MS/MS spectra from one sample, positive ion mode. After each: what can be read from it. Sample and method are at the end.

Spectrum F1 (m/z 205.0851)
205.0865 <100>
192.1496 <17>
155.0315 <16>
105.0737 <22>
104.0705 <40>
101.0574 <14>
Tentative composition C12H13O3+. A better scan would help confirm this. RT 23.4 min.

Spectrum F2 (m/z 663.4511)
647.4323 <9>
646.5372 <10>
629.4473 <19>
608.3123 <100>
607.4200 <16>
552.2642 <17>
Composition C42H64O4P+; not identified further. A better scan would help confirm this. Much of the strong signal is not assigned to this ion. RT 22.8 min.

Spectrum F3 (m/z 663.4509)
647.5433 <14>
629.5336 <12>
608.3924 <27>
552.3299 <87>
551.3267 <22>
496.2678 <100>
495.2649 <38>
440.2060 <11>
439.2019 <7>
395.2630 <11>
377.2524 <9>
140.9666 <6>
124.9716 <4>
[M+H]+ of C42H63O4P, probably Tris(2,4-di-tert-butylphenyl)phosphate, CC(C)(C)c1ccc(OP(=O)(Oc2ccc(C(C)(C)C)cc2C(C)(C)C)Oc2ccc(C(C)(C)C)cc2C(C)(C)C)c(C(C)(C)C)c1. Much of the strong signal is not assigned to this ion. RT 23.0 min.

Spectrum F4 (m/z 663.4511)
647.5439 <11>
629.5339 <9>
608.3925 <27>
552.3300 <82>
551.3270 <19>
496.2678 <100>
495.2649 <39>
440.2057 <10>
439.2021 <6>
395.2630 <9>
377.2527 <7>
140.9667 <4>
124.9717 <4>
[M+H]+ of C42H63O4P, probably Tris(2,4-di-tert-butylphenyl)phosphate, CC(C)(C)c1ccc(OP(=O)(Oc2ccc(C(C)(C)C)cc2C(C)(C)C)Oc2ccc(C(C)(C)C)cc2C(C)(C)C)c(C(C)(C)C)c1. Much of the strong signal is not assigned to this ion. RT 22.8 min.

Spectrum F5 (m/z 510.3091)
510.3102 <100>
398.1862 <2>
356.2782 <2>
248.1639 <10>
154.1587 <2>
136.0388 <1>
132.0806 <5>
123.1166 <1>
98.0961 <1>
[M+H]+ of C33H39N3O2, probably Cyasorb, CCCCCCCCOc1ccc(-c2nc(-c3ccc(C)cc3C)nc(-c3ccc(C)cc3C)n2)c(O)c1. Likely class: Phenol ethers. RT 22.5 min.
Annotated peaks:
  m/z 510.3102 C33H40N3O2+ (precursor)
  m/z 398.1862 C25H24N3O2+
  m/z 248.1639 C15H22NO2+
  m/z 154.1587 C10H20N+
  m/z 136.0388 C7H6NO2+
  m/z 132.0806 C9H10N+
  m/z 123.1166 C9H15+
  m/z 98.0961 C6H12N+
Possible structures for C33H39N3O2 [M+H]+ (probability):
  Cyasorb, CCCCCCCCOc1ccc(-c2nc(-c3ccc(C)cc3C)nc(-c3ccc(C)cc3C)n2)c(O)c1 (80%)
  CCCCC(CC)COc1ccc(-c2nc(-c3ccc(C)cc3C)nc(-c3ccc(C)cc3C)n2)c(O)c1 (3%)
  not listed (17%)

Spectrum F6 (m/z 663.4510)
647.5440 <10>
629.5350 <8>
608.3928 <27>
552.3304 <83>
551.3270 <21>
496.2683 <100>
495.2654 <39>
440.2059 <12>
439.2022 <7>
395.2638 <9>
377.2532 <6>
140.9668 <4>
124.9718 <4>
[M+H]+ of C42H63O4P, probably Tris(2,4-di-tert-butylphenyl)phosphate, CC(C)(C)c1ccc(OP(=O)(Oc2ccc(C(C)(C)C)cc2C(C)(C)C)Oc2ccc(C(C)(C)C)cc2C(C)(C)C)c(C(C)(C)C)c1. Much of the strong signal is not assigned to this ion. RT 22.6 min.

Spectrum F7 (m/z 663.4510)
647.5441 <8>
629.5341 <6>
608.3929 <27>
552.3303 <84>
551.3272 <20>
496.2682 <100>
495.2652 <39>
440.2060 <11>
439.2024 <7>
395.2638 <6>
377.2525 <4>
[M+H]+ of C42H63O4P, probably Tris(2,4-di-tert-butylphenyl)phosphate, CC(C)(C)c1ccc(OP(=O)(Oc2ccc(C(C)(C)C)cc2C(C)(C)C)Oc2ccc(C(C)(C)C)cc2C(C)(C)C)c(C(C)(C)C)c1. Much of the strong signal is not assigned to this ion. RT 22.4 min.

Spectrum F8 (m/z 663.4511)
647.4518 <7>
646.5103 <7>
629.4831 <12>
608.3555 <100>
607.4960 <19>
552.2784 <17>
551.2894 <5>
Composition C42H64O4P+; not identified further. A better scan would help confirm this. Much of the strong signal is not assigned to this ion. RT 22.3 min.

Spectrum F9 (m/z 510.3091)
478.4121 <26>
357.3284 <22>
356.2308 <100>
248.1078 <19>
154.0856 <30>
[M+H]+ of C33H39N3O2, probably Cyasorb, CCCCCCCCOc1ccc(-c2nc(-c3ccc(C)cc3C)nc(-c3ccc(C)cc3C)n2)c(O)c1. Likely class: Phenol ethers. A better scan would help confirm this. RT 22.3 min.
Annotated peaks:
  m/z 356.2308 C21H30N3O2+
  m/z 248.1078 C17H14NO+
  m/z 154.0856 C8H12NO2+
Possible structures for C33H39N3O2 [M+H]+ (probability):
  Cyasorb, CCCCCCCCOc1ccc(-c2nc(-c3ccc(C)cc3C)nc(-c3ccc(C)cc3C)n2)c(O)c1 (77%)
  CCCCC(CC)COc1ccc(-c2nc(-c3ccc(C)cc3C)nc(-c3ccc(C)cc3C)n2)c(O)c1 (3%)
  not listed (20%)

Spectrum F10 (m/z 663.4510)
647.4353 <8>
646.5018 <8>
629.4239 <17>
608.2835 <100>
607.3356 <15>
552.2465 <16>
Composition C42H64O4P+; not identified further. A better scan would help confirm this. Much of the strong signal is not assigned to this ion. RT 22.6 min.

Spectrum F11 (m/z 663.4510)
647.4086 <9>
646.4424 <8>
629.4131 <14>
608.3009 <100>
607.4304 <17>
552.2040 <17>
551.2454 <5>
Composition C42H64O4P+; not identified further. A better scan would help confirm this. Much of the strong signal is not assigned to this ion. RT 22.4 min.

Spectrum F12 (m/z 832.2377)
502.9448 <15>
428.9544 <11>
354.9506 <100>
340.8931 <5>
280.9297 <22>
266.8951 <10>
Reads as siloxane background ion. A better scan would help confirm this. RT 23.3 min.

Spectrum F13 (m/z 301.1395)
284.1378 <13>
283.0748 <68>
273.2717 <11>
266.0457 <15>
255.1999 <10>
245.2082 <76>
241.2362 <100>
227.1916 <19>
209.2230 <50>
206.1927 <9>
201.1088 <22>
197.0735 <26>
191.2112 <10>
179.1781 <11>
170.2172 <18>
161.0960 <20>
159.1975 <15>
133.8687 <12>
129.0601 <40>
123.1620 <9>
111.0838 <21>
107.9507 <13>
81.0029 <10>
Tentative composition C16H22NaO4+. Another ion of the same compound would help confirm this. RT 23.1 min.

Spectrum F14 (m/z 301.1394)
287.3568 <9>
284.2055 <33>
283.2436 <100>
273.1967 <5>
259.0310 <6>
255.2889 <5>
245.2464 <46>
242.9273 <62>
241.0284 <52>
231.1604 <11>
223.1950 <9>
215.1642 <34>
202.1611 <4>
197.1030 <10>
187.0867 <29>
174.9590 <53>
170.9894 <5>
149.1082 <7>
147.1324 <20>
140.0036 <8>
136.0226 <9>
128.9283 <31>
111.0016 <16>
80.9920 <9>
Tentative composition C16H22NaO4+. Another ion of the same compound would help confirm this. RT 22.5 min.

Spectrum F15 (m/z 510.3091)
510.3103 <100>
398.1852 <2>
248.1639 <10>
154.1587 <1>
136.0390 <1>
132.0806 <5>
[M+H]+ of C33H39N3O2, probably Cyasorb, CCCCCCCCOc1ccc(-c2nc(-c3ccc(C)cc3C)nc(-c3ccc(C)cc3C)n2)c(O)c1. RT 22.3 min.
Annotated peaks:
  m/z 510.3103 C33H40N3O2+ (precursor)
  m/z 398.1852 C25H24N3O2+
  m/z 248.1639 C15H22NO2+
  m/z 154.1587 C10H20N+
  m/z 136.0390 C7H6NO2+
  m/z 132.0806 C9H10N+
Possible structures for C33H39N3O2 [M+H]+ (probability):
  Cyasorb, CCCCCCCCOc1ccc(-c2nc(-c3ccc(C)cc3C)nc(-c3ccc(C)cc3C)n2)c(O)c1 (82%)
  CCCCC(CC)COc1ccc(-c2nc(-c3ccc(C)cc3C)nc(-c3ccc(C)cc3C)n2)c(O)c1 (3%)
  not listed (15%)

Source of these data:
MS platform: LTQ Velos ETD
Study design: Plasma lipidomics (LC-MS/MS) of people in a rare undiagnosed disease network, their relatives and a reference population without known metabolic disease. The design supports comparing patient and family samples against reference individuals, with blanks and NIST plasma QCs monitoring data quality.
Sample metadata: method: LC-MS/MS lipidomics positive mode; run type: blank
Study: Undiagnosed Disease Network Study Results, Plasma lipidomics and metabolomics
